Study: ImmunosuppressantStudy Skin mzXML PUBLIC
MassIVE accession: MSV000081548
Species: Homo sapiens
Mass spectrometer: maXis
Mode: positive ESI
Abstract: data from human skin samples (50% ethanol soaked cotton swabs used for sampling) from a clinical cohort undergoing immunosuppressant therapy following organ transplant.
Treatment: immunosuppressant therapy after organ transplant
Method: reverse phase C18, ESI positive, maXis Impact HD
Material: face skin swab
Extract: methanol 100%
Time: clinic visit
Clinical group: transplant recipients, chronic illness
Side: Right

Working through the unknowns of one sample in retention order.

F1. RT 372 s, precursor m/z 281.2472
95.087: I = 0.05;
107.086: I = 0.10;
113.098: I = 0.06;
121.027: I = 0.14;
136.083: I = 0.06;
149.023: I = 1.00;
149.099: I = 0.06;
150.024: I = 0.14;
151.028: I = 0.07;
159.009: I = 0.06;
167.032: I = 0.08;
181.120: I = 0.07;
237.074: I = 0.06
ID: Composition C18H33O2+; not identified further. A better scan would help confirm this. Much of the strong signal is not assigned to this ion.

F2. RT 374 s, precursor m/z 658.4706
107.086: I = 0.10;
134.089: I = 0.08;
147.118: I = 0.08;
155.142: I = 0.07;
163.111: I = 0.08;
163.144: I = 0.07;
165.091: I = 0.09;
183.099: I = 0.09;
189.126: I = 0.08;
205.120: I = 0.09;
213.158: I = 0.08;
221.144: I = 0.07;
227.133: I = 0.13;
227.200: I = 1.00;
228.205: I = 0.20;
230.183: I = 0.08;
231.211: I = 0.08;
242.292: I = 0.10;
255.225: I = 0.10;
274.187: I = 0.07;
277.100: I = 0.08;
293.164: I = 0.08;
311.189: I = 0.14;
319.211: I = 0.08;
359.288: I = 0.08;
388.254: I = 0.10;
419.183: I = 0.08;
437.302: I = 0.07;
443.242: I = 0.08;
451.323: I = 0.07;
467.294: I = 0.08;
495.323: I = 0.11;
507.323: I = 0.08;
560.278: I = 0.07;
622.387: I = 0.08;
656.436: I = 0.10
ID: Fragments with one fitting formula: 163.144 C7H19N2O2+, 147.118 C11H15+, 107.086 C8H11+.

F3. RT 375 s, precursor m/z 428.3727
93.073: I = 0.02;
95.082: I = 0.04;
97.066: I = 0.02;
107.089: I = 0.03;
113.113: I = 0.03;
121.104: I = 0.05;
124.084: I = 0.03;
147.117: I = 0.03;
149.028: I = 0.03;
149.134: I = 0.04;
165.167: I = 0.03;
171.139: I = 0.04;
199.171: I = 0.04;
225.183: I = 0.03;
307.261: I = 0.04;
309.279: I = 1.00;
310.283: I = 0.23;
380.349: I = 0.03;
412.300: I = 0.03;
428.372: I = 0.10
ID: Composition C25H50NO4+; not identified further. A better scan would help confirm this.
Assigned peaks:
m/z 171.139 C10H19O2+
m/z 309.279 C20H37O2+ (loss of C5H13NO2)
m/z 428.372 C25H50NO4+ precursor
Candidates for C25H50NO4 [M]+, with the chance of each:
CCCCCCCCC=CCCCCCCCC(=O)OCC[N+](C)(CCO)CCO 0.31
CCCCCCCCC=CCCCCCCCC(=O)OCC[N+](C)(C)CC(O)CO 0.03
none of these 0.66

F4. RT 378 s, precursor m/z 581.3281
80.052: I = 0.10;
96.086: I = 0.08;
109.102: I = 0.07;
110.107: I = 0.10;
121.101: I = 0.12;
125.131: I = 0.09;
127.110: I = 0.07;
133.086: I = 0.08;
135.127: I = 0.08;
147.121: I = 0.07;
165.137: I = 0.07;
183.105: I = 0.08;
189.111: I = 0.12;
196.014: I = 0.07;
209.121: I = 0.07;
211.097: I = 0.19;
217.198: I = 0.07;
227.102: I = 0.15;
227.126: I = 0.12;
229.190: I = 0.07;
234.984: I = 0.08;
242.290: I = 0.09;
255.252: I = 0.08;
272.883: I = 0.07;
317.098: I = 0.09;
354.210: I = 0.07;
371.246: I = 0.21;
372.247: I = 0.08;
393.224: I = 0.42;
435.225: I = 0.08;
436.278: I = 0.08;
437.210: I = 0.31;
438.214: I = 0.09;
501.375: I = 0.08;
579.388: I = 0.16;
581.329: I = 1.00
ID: Best ion formula, uncertain: C29H50NaO10+. A better scan would help confirm this.

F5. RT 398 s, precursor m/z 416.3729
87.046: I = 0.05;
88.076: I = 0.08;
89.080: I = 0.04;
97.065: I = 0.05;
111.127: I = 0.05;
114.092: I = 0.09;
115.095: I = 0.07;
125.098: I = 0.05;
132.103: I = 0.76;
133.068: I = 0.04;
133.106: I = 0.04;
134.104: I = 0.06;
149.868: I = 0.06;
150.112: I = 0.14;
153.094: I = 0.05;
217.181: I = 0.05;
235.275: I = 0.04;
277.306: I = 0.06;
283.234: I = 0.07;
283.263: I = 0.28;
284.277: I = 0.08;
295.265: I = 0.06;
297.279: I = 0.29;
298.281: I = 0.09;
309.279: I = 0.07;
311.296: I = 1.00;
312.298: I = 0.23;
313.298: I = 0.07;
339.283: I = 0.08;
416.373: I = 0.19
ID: [M+H]+ of C24H49NO4; a weak lead is CCCCCCCCCCCCCCCCCC(=O)OCCN(CCO)CCO or something close to it.
Assigned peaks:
m/z 88.076 C4H10NO+
m/z 97.065 C6H9O+
m/z 114.092 C6H12NO+
m/z 132.103 C6H14NO2+
m/z 150.112 C6H16NO3+
m/z 217.181 C12H25O3+ (loss of C12H25NO)
m/z 283.263 C18H35O2+ (loss of C6H15NO2)
m/z 297.279 C19H37O2+ (loss of C5H13NO2)
m/z 311.296 C20H39O2+ (loss of C4H11NO2)
m/z 416.373 C24H50NO4+ precursor
Candidates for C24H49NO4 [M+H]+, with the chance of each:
CCCCCCCCCCCCCCCCCC(=O)OCCN(CCO)CCO 0.62
none of these 0.38

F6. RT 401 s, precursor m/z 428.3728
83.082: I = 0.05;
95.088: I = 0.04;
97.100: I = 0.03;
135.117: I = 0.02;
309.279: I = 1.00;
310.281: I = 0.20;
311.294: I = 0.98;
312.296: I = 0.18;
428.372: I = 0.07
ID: Likely formula C25H50NO4 ([M]+, ion C25H50NO4+). A better scan would help confirm this.
Assigned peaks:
m/z 309.279 C20H37O2+ (loss of C5H13NO2)
m/z 311.294 C20H39O2+ (loss of C5H11NO2)
m/z 428.372 C25H50NO4+ precursor
Candidates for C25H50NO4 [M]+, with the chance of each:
CCCCCCCCC=CCCCCCCCC(=O)OCC[N+](C)(CCO)CCO 0.47
none of these 0.53

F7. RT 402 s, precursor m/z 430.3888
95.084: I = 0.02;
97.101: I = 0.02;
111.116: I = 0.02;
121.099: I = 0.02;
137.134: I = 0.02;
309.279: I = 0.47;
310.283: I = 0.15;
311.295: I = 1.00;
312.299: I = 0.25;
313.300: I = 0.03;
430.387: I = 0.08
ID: [M]+ of C25H52NO4; a weak lead is bis(2-hydroxyethyl)-methyl-(2-octadecanoyloxyethyl)azanium, CCCCCCCCCCCCCCCCCC(=O)OCC[N+](C)(CCO)CCO or something close to it. A better scan would help confirm this.
Assigned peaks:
m/z 311.295 C20H39O2+ (loss of C5H13NO2)
m/z 430.387 C25H52NO4+ precursor
Candidates, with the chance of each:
bis(2-hydroxyethyl)-methyl-(2-octadecanoyloxyethyl)azanium, CCCCCCCCCCCCCCCCCC(=O)OCC[N+](C)(CCO)CCO as [M]+ 0.54
2-(2-prop-2-enoxyethoxy)ethyl octadecanoate, C=CCOCCOCCOC(=O)CCCCCCCCCCCCCCCCC as [M+NH4]+ 0.03
2-[2-[2-(methylamino)ethoxy]ethoxy]ethyl octadecanoate, CCCCCCCCCCCCCCCCCC(=O)OCCOCCOCCNC as [M+H]+ 0.03
none of these 0.40

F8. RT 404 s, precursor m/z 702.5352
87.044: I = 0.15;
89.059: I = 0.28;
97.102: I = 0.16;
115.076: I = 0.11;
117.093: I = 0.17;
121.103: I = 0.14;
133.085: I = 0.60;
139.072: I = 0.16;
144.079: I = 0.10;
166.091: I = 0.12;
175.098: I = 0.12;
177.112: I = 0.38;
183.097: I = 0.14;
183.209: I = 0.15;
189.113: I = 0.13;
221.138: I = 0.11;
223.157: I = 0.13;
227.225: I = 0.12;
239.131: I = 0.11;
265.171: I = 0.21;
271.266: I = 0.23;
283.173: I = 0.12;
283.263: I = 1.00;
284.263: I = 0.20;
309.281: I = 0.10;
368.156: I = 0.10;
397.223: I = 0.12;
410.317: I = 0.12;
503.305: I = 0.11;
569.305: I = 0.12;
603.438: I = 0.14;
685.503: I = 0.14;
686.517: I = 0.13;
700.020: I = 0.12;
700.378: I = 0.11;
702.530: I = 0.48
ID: Composition C35H76NO12+; not identified further. A better scan would help confirm this.

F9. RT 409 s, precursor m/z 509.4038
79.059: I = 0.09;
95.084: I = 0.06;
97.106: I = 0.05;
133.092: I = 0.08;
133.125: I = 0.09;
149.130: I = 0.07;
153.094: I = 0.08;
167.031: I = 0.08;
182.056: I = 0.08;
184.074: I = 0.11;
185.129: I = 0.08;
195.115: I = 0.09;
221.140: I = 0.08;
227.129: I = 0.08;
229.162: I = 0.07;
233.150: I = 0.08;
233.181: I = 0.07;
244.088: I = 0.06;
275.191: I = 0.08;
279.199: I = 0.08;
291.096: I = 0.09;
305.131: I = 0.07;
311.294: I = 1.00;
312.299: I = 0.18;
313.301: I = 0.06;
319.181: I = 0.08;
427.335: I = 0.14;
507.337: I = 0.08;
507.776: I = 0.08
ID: Best ion formula, uncertain: C27H57O8+. This ion alone may not settle the call. Much of the strong signal is not assigned to this ion.

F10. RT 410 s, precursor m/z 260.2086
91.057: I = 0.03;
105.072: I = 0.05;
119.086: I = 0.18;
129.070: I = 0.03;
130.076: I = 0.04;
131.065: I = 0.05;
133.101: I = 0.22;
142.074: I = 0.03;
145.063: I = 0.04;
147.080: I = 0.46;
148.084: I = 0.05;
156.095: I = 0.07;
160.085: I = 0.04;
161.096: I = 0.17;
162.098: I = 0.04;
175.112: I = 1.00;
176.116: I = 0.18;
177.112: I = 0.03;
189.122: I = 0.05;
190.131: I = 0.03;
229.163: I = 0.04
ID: No confident match or formula.

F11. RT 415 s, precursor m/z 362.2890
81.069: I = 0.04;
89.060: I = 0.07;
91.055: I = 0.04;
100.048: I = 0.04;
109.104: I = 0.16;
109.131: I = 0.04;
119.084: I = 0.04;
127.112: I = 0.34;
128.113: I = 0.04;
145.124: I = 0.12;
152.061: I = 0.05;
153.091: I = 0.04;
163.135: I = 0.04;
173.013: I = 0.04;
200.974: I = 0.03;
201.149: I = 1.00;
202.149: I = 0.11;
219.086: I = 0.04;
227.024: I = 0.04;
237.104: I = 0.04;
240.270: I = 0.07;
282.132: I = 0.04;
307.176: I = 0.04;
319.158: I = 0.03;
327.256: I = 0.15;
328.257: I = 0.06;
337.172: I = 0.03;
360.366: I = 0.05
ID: Fragments with one fitting formula: 89.060 C4H9O2+. Ranked ion formulas (unconfirmed): C19H40NO5+ (37% of fragment height).

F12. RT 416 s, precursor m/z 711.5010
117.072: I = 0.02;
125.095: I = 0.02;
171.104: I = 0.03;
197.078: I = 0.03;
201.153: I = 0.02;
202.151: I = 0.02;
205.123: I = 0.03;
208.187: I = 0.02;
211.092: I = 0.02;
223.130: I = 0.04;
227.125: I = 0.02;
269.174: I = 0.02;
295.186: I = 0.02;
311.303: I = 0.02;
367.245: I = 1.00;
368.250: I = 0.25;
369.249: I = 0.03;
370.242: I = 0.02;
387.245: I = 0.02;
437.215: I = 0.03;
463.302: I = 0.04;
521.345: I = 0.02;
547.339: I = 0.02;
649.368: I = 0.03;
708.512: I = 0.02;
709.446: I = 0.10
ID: Best ion formula, uncertain: C38H72NaO10+.
Assigned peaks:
m/z 223.130 C11H20NaO3+
m/z 367.245 C19H36NaO5+

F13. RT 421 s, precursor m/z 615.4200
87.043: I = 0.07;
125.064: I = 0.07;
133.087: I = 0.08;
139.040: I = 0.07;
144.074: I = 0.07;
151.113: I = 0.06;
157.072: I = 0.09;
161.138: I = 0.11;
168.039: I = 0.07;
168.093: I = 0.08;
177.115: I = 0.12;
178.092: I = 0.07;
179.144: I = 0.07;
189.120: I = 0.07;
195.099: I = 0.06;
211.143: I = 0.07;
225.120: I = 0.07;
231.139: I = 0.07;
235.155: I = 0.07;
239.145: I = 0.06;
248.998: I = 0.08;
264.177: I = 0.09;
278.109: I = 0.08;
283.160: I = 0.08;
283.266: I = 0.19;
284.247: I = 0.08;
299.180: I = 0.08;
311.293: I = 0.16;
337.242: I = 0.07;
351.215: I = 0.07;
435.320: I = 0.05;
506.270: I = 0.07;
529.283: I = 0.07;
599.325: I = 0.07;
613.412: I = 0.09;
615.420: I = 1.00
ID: Fragments with one fitting formula: 139.040 C7H7O3+, 133.087 C6H13O3+, 87.043 C4H7O2+. Commonly read as 133.087 (polyethylene glycol unit), though other structures fit.

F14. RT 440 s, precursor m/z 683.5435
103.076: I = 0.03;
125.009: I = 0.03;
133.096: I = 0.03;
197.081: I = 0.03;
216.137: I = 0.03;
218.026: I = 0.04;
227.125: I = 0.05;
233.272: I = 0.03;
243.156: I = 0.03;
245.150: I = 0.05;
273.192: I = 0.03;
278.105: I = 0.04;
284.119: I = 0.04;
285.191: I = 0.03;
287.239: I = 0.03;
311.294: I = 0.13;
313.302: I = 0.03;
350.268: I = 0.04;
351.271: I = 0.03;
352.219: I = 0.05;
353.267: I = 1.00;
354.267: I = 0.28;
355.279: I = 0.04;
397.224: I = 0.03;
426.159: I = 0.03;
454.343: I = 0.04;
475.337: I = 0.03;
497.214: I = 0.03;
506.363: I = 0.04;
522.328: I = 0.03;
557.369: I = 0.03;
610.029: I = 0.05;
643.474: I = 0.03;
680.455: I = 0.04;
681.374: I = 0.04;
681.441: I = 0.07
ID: Best ion formula, uncertain: C38H76NaO8+. A better scan would help confirm this.
Assigned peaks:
m/z 227.125 C10H20NaO4+
m/z 311.294 C20H39O2+

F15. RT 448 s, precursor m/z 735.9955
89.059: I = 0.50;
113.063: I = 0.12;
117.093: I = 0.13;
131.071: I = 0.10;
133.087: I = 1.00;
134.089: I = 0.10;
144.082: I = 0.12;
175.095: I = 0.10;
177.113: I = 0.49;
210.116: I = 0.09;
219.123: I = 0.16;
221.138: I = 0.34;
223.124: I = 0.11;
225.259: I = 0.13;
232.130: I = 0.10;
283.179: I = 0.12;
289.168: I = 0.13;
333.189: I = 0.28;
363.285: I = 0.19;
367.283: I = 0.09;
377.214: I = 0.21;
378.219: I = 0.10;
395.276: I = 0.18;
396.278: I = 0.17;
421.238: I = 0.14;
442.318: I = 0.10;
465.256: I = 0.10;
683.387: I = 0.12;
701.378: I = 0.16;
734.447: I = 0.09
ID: Fragments with one fitting formula: 133.087 C6H13O3+, 131.071 C6H11O3+. Commonly read as 133.087 (polyethylene glycol unit), though other structures fit.

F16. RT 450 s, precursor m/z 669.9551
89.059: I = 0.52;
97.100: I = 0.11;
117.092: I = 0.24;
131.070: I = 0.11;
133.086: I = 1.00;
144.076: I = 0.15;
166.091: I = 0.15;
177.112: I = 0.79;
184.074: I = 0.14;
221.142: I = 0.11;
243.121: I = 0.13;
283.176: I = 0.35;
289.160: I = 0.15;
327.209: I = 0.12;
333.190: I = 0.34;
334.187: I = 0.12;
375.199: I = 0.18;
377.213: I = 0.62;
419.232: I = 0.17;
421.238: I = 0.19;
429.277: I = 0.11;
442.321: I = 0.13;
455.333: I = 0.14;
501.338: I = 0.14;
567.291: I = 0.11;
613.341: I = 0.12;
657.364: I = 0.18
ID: Fragments with one fitting formula: 144.076 C5H10N3O2+, 117.092 C6H13O2+, 97.100 C7H13+, 89.059 C4H9O2+. Commonly read as 89.059 (polyethylene glycol unit), though other structures fit.
